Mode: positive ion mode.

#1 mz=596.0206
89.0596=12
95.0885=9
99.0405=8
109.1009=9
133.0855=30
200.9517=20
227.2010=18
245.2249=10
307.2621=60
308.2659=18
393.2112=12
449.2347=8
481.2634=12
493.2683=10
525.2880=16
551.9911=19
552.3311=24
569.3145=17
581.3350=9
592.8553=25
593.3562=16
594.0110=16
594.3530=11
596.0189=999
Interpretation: By mass alone: 133.0855 C6H13O3+, 109.1009 C8H13+, 89.0596 C4H9O2+. Possible markers: 133.0855 (polyethylene glycol unit), 89.0596 (polyethylene glycol unit). Retention 448 s.

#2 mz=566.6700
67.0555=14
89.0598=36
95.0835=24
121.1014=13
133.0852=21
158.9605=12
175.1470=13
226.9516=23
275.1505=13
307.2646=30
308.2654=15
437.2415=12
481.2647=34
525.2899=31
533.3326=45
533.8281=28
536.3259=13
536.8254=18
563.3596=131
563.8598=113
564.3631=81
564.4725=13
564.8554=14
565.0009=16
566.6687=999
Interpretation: By mass alone: 133.0852 C6H13O3+, 89.0598 C4H9O2+. Possible markers: 133.0852 (polyethylene glycol unit), 89.0598 (polyethylene glycol unit). Retention 448 s.

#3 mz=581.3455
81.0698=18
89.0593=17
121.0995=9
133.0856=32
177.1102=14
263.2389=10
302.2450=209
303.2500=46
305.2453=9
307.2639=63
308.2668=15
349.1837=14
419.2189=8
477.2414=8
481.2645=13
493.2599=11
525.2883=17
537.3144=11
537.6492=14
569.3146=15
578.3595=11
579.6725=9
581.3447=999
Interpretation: By mass alone: 133.0856 C6H13O3+, 89.0593 C4H9O2+, 81.0698 C6H9+. Possible markers: 133.0856 (polyethylene glycol unit). Retention 448 s.

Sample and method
Source given for the study: Marine Sediment
Mass spectrometer: impact
This injection: extract: 50% methanol; material: marine reef sediment; method: C18 RP-UHPLC, positive mode, Bruker maXis Impact
Study: SEED Sediment Samples Dec 2018
